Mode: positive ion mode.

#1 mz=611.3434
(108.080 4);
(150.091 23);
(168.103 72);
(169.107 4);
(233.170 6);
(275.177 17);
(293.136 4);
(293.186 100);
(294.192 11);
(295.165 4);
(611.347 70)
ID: Likely formula C33H46N4O7 ([M+H]+, ion C33H47N4O7+). This scan alone may not settle the call. Estimated probability 0.77. tR 248 s.
Peak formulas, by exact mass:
  m/z 150.091 C7H10N4+•
  m/z 168.103 C9H14NO2+
  m/z 275.177 C16H23N2O2+
  m/z 293.136 C11H21N2O7+
  m/z 293.186 C16H25N2O3+
  m/z 295.165 C15H23N2O4+
  m/z 611.347 C33H47N4O7+ (precursor)

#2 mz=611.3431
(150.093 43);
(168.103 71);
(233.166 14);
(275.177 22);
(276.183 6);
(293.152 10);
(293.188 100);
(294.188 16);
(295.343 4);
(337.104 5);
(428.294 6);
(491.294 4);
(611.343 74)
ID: Likely formula C33H46N4O7 ([M+H]+, ion C33H47N4O7+). This scan alone may not settle the call. Estimated probability 0.75. tR 249 s.
Peak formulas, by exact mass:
  m/z 150.093 C9H12NO+
  m/z 168.103 C9H14NO2+
  m/z 233.166 C14H21N2O+
  m/z 275.177 C16H23N2O2+
  m/z 276.183 C13H26NO5+
  m/z 293.152 C15H21N2O4+
  m/z 293.188 C16H25N2O3+
  m/z 294.188 C20H24NO+
  m/z 337.104 C15H17N2O7+
  m/z 491.294 C30H39N2O4+ (C3H8N2O3 lost)
  m/z 611.343 C33H47N4O7+ (precursor)

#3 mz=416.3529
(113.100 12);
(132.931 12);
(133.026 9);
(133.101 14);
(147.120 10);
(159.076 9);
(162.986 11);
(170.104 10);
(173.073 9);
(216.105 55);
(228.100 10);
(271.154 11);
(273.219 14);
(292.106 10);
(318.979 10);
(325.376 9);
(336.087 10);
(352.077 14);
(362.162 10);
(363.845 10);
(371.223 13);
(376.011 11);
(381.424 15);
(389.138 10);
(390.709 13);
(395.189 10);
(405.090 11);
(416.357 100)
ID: Tentative composition C27H46NO2+. tR 265 s.

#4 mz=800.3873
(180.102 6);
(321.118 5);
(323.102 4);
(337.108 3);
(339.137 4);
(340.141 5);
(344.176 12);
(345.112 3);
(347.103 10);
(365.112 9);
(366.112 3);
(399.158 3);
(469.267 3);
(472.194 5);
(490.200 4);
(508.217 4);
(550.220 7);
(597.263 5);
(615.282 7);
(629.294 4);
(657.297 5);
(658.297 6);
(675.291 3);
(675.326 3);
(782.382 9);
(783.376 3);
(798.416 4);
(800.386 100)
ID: Losses from the precursor: H2O to 782.382. Formula: undetermined. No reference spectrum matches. tR 274 s.

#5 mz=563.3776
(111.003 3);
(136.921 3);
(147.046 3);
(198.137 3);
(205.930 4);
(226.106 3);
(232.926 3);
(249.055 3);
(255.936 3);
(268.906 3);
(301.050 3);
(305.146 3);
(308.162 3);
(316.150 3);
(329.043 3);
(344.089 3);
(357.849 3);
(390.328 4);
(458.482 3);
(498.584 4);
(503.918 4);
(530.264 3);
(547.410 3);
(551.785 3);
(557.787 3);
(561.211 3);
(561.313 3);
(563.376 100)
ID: Tentative composition C27H56NaO10+. Another ion of the same compound would help confirm this. tR 275 s.

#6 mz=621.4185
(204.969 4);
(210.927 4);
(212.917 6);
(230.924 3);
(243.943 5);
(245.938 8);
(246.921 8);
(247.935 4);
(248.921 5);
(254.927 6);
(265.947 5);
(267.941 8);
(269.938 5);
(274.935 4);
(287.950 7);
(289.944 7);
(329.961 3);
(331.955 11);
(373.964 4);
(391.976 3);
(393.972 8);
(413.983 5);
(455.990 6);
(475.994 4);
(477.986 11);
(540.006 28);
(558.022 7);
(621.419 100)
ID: The ion is C30H62NaO11+. Another ion of the same compound would help confirm this. tR 292 s.

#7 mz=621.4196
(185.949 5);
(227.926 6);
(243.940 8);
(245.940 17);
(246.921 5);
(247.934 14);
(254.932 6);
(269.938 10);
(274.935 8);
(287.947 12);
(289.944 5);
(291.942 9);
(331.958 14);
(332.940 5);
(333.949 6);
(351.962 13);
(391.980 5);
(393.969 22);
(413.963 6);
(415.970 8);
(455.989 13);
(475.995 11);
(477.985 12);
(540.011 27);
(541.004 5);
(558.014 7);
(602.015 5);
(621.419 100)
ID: Tentative composition C30H62NaO11+. Another ion of the same compound would help confirm this. Some main peaks are unassigned, so the spectrum may be mixed. tR 293 s.

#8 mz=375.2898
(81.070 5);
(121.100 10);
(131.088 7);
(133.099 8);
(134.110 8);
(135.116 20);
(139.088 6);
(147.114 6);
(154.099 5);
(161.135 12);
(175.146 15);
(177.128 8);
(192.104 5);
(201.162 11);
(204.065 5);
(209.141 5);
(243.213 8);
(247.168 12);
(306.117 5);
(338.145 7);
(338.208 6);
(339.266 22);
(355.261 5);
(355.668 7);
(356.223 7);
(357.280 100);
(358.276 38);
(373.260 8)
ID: The ion is C24H39O3+. tR 294 s.

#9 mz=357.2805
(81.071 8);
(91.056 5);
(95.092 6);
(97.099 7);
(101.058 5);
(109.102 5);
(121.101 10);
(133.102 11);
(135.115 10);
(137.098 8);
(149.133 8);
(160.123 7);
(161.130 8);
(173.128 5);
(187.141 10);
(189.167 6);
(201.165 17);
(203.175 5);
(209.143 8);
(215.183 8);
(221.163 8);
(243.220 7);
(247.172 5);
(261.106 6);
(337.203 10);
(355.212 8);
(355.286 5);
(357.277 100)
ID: Low-mass fragments fit 149.133 C11H17+, 133.102 C10H13+, 109.102 C8H13+, 81.071 C6H9+. Formula: undetermined. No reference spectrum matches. tR 295 s.

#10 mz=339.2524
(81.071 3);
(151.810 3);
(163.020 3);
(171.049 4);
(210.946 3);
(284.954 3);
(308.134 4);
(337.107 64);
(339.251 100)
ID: Tentative composition C18H36NaO4+. This scan alone may not settle the call. tR 295 s.

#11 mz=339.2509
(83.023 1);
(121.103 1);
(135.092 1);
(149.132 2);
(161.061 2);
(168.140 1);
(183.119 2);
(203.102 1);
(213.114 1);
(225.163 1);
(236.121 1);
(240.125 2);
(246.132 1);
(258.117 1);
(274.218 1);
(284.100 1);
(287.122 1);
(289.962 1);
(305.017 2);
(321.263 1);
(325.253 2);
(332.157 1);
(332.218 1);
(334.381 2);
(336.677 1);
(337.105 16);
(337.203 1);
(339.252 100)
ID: Tentative composition C18H36NaO4+. This scan alone may not settle the call. tR 296 s.

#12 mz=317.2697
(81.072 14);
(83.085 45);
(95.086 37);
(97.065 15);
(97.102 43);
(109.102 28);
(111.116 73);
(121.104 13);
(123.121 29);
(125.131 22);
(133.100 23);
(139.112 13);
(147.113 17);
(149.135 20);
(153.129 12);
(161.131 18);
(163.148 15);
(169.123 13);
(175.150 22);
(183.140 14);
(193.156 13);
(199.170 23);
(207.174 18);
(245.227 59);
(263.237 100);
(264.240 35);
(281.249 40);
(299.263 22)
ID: The ion is C18H37O4+. This scan alone may not settle the call. tR 296 s.

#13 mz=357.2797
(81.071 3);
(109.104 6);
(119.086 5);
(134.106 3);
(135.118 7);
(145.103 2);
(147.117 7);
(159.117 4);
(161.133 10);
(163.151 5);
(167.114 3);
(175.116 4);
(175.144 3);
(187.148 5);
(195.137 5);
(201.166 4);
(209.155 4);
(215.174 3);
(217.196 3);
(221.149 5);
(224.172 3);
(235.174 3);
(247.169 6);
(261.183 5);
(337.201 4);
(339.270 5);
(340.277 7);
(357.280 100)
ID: The ion is C24H37O2+. tR 296 s.

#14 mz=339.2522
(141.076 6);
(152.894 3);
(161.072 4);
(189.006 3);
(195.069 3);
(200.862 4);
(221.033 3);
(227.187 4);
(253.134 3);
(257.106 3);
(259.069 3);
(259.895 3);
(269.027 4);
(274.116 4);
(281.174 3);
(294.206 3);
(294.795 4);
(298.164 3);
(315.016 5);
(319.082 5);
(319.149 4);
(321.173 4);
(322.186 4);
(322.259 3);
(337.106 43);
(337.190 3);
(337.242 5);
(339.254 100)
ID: Tentative composition C18H36NaO4+. This scan alone may not settle the call. tR 297 s.

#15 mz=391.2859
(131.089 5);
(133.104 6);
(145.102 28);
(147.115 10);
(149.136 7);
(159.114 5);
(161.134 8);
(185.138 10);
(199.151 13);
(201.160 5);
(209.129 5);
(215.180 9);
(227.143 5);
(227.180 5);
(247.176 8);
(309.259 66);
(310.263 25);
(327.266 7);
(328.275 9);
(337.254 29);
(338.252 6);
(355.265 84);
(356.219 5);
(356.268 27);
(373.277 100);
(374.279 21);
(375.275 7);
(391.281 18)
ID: Tentatively 12-Ketolithocholic acid, CC(CCC(=O)O)C1CCC2C3CCC4CC(O)CCC4(C)C3CC(=O)C12C (C24H38O4, [M+H]+). Likely class: Steroids and steroid derivatives. Estimated probability 0.58. tR 297 s.
Ranked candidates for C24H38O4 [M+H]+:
  12-Ketolithocholic acid, CC(CCC(=O)O)C1CCC2C3CCC4CC(O)CCC4(C)C3CC(=O)C12C, p=0.58
  CC(CCC(=O)O)C1CCC2C3CCC4CCCCC4(C)C3C(=O)C(O)C12C, p=0.07
  3beta-Hydroxy-11-oxo-5beta-cholan-24-oic Acid, CC(CCC(=O)O)C1CCC2C3CCC4CC(O)CCC4(C)C3C(=O)CC12C, p=0.04
  3a,7k-chenodeoxy-cholic-acid, CC(CCC(=O)O)C1CCC2C3C(=O)CC4CC(O)CCC4(C)C3CCC12C, p=0.04
  7beta-Hydroxy-12-oxo-5beta-cholan-24-oic Acid, CC(CCC(=O)O)C1CCC2C3C(O)CC4CCCCC4(C)C3CC(=O)C12C, p=0.04
  other, p=0.23
Peak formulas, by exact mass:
  m/z 145.102 C11H13+
  m/z 161.134 C12H17+
  m/z 215.180 C16H23+ (C8H16O4 lost)
  m/z 227.180 C17H23+ (C7H16O4 lost)
  m/z 309.259 C23H33+ (CH6O4 lost)
  m/z 337.254 C24H33O+ (3 H2O lost)
  m/z 355.265 C24H35O2+ (2 H2O lost)
  m/z 373.277 C24H37O3+ (H2O lost)

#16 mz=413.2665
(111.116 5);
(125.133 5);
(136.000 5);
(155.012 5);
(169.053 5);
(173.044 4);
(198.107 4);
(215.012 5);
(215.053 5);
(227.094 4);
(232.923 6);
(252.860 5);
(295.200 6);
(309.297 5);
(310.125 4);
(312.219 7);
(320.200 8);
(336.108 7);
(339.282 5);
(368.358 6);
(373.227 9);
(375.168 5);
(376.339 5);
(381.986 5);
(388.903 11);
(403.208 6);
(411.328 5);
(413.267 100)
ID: Tentative composition C24H38NaO4+. This scan alone may not settle the call. tR 298 s.

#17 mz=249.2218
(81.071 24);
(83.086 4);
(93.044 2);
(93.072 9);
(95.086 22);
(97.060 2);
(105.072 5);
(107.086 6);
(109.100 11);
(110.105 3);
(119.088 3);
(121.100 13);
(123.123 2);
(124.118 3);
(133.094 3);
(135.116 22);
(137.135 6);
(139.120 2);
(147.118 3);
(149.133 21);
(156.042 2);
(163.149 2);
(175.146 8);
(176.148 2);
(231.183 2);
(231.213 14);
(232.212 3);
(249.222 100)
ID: The ion is C17H29O+. This scan alone may not settle the call. Estimated probability 0.95. tR 305 s.
Ranked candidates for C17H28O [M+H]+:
  heptadeca-1,9,11,14-tetraen-8-ol, C=CCCCCCC(O)C=CC=CCC=CCC, p=0.05
  CC1(C)CCCC2(C)C3CC=CC(O)C3CCC12, p=0.04
  CC1(C)CCCC2(C)C(C=CCO)C3CCC2C31, p=0.03
  other, p=0.88
Peak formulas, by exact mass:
  m/z 81.071 C6H9+ (C11H20O lost)
  m/z 83.086 C6H11+ (C11H18O lost)
  m/z 95.086 C7H11+ (C10H18O lost)
  m/z 107.086 C8H11+ (C9H18O lost)
  m/z 147.118 C11H15+ (C6H14O lost)
  m/z 149.133 C11H17+ (C6H12O lost)
  m/z 163.149 C12H19+ (C5H10O lost)
  m/z 231.213 C17H27+ (H2O lost)
  m/z 249.222 C17H29O+ (precursor)

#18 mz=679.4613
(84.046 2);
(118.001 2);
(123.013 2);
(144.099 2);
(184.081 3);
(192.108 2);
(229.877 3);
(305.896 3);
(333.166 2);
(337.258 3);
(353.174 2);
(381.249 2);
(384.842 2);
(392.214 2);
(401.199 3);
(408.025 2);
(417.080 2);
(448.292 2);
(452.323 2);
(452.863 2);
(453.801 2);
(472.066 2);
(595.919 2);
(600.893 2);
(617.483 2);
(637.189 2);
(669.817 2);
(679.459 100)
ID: Tentative composition C33H68NaO12+. Another ion of the same compound would help confirm this. tR 309 s.

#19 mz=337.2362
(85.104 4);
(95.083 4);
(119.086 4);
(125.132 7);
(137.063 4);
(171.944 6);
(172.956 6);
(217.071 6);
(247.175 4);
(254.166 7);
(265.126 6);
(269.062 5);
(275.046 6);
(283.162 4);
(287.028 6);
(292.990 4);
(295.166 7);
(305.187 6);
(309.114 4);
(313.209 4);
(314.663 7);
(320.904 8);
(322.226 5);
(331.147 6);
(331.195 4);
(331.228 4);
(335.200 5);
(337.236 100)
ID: Tentative composition C20H33O4+. This scan alone may not settle the call. tR 310 s.

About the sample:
Organism: Homo sapiens
Mass spectrometer: impact
Sample metadata: method: C18 reverse phase, ESI positive, Maxis Impact HD; material: feces; time: day 12; clinical group: healthy; extract: ethanol-water (9:1)
Study: Malawi Legume Study
Accession: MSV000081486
